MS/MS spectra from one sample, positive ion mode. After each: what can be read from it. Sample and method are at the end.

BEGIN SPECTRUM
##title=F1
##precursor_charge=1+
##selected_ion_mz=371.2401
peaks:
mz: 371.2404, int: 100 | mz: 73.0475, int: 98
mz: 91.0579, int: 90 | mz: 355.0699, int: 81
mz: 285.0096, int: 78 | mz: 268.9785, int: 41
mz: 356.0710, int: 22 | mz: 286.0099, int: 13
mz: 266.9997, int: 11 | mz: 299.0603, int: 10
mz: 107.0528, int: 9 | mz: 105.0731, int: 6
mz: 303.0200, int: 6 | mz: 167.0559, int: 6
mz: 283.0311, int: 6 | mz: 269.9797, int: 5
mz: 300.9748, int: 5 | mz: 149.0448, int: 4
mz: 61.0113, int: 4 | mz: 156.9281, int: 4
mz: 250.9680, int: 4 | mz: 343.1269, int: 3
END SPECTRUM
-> Likely siloxane background ion. Confidence 0.95. The spectrum may be mixed. RT = 7.9 min Energy setting: 40.

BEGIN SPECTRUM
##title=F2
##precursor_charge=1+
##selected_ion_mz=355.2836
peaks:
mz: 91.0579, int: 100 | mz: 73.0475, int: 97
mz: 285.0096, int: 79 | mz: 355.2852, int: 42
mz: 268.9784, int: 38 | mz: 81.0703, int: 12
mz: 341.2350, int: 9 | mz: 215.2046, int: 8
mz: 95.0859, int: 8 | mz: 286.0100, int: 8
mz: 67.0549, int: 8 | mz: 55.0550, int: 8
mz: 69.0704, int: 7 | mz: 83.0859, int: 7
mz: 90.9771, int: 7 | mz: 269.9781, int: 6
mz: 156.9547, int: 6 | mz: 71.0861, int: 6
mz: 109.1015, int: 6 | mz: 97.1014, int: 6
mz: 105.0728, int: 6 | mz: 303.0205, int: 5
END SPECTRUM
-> Likely siloxane background ion. Confidence 0.95. The spectrum may be mixed. RT = 7.9 min Energy setting: 40.

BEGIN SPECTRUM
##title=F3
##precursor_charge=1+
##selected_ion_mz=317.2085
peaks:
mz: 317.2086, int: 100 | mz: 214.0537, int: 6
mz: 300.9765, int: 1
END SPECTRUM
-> Ion formula C18H30NaO3+; adduct and structure open. This ion alone may not settle the call. RT = 7.9 min Energy setting: 40.

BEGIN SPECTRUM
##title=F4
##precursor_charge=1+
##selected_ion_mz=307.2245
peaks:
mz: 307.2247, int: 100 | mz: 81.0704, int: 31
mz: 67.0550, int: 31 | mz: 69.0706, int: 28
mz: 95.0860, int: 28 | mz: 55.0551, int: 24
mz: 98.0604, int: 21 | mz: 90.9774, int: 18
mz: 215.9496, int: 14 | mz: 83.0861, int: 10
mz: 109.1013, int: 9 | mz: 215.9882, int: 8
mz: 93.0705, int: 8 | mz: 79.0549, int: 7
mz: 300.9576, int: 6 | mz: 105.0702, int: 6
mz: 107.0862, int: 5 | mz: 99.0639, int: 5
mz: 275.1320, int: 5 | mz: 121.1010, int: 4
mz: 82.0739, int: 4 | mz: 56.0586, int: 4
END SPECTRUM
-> Small ions: 109.1013 C8H13+, 107.0862 C8H11+, 105.0702 C8H9+, 98.0604 C5H8NO+, 95.0860 C7H11+, 93.0705 C7H9+, 83.0861 C6H11+, 81.0704 C6H9+, 79.0549 C6H7+, 69.0706 C5H9+, 67.0550 C5H7+, 55.0551 C4H7+. The spectrum may be mixed. RT = 8.0 min Energy setting: 40.

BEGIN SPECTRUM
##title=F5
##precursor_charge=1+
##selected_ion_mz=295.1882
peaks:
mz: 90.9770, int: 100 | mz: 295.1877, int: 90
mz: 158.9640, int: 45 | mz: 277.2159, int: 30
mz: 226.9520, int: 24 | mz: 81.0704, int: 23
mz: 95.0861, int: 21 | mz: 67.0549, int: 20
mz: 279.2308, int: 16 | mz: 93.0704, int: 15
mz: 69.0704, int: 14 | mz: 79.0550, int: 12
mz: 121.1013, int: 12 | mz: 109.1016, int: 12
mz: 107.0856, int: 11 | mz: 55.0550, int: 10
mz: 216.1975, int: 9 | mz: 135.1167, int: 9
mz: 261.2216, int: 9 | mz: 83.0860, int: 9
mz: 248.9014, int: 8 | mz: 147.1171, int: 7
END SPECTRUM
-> Best ion formula, uncertain: C15H28NaO4+. The spectrum may be mixed. RT = 8.0 min Energy setting: 40.

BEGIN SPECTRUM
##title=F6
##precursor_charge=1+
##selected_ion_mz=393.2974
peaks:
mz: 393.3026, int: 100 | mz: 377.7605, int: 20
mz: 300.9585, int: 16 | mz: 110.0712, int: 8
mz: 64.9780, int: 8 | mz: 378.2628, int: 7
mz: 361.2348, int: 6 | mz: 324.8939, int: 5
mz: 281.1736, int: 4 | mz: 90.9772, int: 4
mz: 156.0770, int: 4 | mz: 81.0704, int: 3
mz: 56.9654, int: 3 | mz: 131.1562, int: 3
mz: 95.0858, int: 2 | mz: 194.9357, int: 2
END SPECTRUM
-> Small ions: 156.0770 C6H10N3O2+, 110.0712 C5H8N3+, 95.0858 C7H11+, 81.0704 C6H9+. The spectrum may be mixed. RT = 8.0 min Energy setting: 40.

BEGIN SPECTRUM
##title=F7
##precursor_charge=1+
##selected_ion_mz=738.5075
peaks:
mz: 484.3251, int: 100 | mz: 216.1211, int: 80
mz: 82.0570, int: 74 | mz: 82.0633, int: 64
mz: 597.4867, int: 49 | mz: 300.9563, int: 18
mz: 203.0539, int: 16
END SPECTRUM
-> Ion formula C41H73NO8P+; adduct and structure open. A better scan would help confirm this. The spectrum may be mixed. RT = 8.0 min Energy setting: 40.

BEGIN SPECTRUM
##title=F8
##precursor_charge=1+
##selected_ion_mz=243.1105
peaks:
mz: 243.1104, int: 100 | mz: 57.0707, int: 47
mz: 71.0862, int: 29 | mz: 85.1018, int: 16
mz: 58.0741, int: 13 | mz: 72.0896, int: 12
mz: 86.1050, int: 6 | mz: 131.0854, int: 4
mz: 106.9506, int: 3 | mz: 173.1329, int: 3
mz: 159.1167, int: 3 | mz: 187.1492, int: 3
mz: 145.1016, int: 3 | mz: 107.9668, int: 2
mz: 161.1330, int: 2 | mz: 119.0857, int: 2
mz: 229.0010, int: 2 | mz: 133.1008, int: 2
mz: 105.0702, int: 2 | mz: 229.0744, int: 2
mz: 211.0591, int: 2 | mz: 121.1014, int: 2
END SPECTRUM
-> [M+Na]+ of C12H16N2O2; best candidate, uncertain: O=c1cccc2n1CC1CC2CN(CO)C1. This ion alone may not settle the call. Confidence 0.62. The spectrum may be mixed. RT = 8.0 min Energy setting: 40.
Fragment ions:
  m/z 57.0707 C4H9+ (C8H7N2NaO2 lost)
  m/z 71.0862 C5H11+ (C7H5N2NaO2 lost)
  m/z 85.1018 C6H13+ (C6H3N2NaO2 lost)
  m/z 119.0857 C9H11+ (C3H5N2NaO2 lost)
  m/z 131.0854 C10H11+ (C2H5N2NaO2 lost)
  m/z 145.1016 C11H13+ (CH3N2NaO2 lost)
  m/z 159.1167 C12H15+ (HN2NaO2 lost)
  m/z 243.1104 C12H16N2NaO2+ precursor

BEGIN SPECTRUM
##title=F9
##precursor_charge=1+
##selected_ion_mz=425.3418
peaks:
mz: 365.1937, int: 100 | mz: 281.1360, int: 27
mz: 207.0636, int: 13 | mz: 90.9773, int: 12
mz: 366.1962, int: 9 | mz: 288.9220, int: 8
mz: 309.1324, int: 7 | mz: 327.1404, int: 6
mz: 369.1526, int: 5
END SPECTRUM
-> Best ion formula, uncertain: C29H45O2+. A better scan would help confirm this. The spectrum may be mixed. RT = 8.0 min Energy setting: 40.

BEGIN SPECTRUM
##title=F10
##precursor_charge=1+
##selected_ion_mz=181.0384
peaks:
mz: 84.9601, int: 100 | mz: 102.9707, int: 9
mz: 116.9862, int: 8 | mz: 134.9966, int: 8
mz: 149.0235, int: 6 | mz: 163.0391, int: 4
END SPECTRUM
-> Likely inorganic or metal-containing ion. Confidence 0.80. RT = 8.0 min Energy setting: 40.

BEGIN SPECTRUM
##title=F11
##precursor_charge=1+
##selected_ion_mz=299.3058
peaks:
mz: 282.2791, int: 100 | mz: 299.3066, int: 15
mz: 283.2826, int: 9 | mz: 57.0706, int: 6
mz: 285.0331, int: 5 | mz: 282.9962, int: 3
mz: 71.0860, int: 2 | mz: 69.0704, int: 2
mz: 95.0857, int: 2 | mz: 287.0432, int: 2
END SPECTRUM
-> Tentatively N-(2-aminoethyl)hexadecanamide, CCCCCCCCCCCCCCCC(=O)NCCN or a related isomer (C18H38N2O, [M+H]+). Confidence 0.58. The spectrum may be mixed. RT = 8.0 min Energy setting: 40.
Chance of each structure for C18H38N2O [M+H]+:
  58% N-(2-aminoethyl)hexadecanamide, CCCCCCCCCCCCCCCC(=O)NCCN
  42% something else
Fragment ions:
  m/z 57.0706 C4H9+
  m/z 282.2791 C18H36NO+ (NH3 lost)
  m/z 299.3066 C18H39N2O+ precursor

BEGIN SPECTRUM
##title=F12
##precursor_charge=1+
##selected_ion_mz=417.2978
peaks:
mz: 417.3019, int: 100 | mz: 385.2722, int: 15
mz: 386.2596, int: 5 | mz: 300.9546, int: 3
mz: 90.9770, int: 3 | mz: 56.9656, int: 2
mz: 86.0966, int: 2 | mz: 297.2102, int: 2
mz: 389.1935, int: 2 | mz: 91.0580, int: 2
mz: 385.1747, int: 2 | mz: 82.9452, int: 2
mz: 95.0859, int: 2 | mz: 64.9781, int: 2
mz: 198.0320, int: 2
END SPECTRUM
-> Precursor loses CH4O to 385.2722. Small ions: 95.0859 C7H11+, 86.0966 C5H12N+. RT = 7.9 min Energy setting: 40.

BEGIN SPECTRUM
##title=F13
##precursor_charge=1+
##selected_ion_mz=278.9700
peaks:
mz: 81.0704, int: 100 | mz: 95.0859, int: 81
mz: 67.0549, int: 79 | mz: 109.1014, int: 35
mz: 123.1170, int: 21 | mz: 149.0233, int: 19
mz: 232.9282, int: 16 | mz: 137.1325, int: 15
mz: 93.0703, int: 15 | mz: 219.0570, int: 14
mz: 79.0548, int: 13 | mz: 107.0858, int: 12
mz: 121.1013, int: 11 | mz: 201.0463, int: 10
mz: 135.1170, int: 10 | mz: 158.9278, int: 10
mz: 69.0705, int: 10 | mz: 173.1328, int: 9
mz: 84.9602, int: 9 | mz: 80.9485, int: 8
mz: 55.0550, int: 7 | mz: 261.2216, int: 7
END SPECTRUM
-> Small ions: 69.0705 C5H9+, 67.0549 C5H7+, 55.0550 C4H7+. The spectrum may be mixed. RT = 7.9 min Energy setting: 40.

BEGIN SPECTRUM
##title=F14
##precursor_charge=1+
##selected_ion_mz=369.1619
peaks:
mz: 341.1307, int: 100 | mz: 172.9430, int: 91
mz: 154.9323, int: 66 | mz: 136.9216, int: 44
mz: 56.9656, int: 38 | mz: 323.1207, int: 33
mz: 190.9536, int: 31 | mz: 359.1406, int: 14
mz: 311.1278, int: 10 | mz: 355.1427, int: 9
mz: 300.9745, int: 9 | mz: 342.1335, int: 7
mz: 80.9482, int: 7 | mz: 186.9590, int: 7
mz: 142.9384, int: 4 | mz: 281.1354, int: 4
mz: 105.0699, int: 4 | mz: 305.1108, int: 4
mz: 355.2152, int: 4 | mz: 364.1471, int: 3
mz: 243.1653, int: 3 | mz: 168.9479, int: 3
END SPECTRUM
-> Precursor loses C2H4 to 341.1307, C2H6O to 323.1207. RT = 7.9 min Energy setting: 40.

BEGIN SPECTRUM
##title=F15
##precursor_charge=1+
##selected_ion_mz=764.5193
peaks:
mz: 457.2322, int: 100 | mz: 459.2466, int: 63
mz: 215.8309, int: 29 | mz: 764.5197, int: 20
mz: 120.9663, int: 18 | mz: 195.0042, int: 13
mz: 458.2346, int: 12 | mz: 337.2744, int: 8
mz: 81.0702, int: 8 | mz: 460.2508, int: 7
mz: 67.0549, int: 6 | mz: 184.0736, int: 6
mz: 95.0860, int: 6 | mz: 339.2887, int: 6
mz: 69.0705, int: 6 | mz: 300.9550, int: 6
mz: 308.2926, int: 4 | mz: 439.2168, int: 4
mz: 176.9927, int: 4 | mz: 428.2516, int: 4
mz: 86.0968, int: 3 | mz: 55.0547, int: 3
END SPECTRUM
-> Small ions: 95.0860 C7H11+, 81.0702 C6H9+, 69.0705 C5H9+, 67.0549 C5H7+. RT = 8.0 min Energy setting: 40.

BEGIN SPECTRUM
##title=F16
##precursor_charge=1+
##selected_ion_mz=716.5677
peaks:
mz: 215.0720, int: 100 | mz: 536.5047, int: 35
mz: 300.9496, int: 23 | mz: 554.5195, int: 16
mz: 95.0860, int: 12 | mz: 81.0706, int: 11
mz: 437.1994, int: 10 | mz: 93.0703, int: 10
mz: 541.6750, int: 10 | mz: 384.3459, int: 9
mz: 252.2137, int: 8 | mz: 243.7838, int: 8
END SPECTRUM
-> Best ion formula, uncertain: C40H78NO9+. RT = 8.0 min Energy setting: 40.

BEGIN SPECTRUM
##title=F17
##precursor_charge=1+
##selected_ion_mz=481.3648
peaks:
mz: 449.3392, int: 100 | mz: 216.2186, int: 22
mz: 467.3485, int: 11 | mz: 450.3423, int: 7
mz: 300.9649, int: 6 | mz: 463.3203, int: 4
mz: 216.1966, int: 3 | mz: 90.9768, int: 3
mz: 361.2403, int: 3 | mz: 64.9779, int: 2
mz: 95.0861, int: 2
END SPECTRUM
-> Precursor loses CH4O to 449.3392. Formula candidates: C27H49N2O5+ (score 0.12, explains 50%). The spectrum may be mixed. RT = 7.9 min Energy setting: 40.

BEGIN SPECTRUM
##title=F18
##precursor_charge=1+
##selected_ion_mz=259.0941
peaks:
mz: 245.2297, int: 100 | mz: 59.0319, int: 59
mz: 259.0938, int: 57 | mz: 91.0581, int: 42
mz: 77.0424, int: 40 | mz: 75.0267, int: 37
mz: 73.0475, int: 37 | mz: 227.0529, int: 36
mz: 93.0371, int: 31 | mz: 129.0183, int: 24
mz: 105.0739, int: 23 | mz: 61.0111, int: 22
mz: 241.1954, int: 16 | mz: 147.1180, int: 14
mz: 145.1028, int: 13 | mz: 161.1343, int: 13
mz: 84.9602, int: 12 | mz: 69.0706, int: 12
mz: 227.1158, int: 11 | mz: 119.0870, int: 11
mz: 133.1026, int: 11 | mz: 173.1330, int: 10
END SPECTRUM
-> Best ion formula, uncertain: C13H16NaO4+. The call may need more than this one scan. Much of the strong signal is not assigned to this ion. The spectrum may be mixed. RT = 7.9 min Energy setting: 40.

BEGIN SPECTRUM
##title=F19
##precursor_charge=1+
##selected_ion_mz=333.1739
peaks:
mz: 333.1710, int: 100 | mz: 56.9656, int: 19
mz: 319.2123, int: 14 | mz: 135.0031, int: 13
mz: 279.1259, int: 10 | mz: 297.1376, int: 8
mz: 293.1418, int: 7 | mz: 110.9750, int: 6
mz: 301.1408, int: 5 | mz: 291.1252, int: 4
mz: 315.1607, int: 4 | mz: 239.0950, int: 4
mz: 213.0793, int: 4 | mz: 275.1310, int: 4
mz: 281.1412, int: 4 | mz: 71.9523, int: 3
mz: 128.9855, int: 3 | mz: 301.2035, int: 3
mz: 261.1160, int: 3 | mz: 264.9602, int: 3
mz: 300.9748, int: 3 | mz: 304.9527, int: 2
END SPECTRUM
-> Reads as calcium adduct ion (CaC15H32NO2Cl+). Confidence 0.61. RT = 7.9 min Energy setting: 40.

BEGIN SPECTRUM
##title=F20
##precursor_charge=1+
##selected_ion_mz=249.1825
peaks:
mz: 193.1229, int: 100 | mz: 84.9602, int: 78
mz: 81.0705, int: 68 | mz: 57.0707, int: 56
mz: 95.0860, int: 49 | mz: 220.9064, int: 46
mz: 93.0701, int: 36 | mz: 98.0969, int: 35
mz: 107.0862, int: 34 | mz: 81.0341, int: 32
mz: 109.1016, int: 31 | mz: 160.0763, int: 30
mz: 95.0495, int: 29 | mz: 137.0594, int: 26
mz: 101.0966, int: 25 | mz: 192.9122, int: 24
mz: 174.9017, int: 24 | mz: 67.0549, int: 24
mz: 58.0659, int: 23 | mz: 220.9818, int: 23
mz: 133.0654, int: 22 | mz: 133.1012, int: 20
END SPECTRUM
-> Small ions: 109.1016 C8H13+, 101.0966 C6H13O+, 98.0969 C6H12N+, 95.0860 C7H11+, 81.0705 C6H9+, 67.0549 C5H7+, 58.0659 C3H8N+, 57.0707 C4H9+. RT = 8.0 min Energy setting: 40.

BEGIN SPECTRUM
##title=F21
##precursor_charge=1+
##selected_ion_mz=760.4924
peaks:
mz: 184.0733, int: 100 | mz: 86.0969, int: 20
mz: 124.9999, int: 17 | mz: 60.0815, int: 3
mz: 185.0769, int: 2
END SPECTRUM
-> Best ion formula, uncertain: C41H72NNaO8P+. Class: Glycerophospholipids. A better scan would help confirm this. Confidence 0.79. The spectrum may be mixed. RT = 8.0 min Energy setting: 40.
Fragment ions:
  m/z 86.0969 C5H12N+

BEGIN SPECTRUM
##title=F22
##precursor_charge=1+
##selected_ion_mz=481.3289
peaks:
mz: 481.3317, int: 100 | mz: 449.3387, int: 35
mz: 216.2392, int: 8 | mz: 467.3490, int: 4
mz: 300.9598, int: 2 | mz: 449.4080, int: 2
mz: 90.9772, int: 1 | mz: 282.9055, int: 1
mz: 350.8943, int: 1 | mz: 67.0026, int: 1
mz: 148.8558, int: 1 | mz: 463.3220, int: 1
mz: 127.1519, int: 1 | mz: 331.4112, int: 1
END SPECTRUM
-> Formula candidates: C24H50O7P+ (score 0.77, explains 32%). Top candidate: [M+H]+ of C24H49O7P. RT = 7.9 min Energy setting: 40.

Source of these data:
Source: Triticum aestivum
Mass spectrometer: Thermo Q Exactive HF-X Orbitrap
Method: positive polarity, C18
Material: grain
Strain: Zhengmai 7698
Extract: 80% methanol
Sample: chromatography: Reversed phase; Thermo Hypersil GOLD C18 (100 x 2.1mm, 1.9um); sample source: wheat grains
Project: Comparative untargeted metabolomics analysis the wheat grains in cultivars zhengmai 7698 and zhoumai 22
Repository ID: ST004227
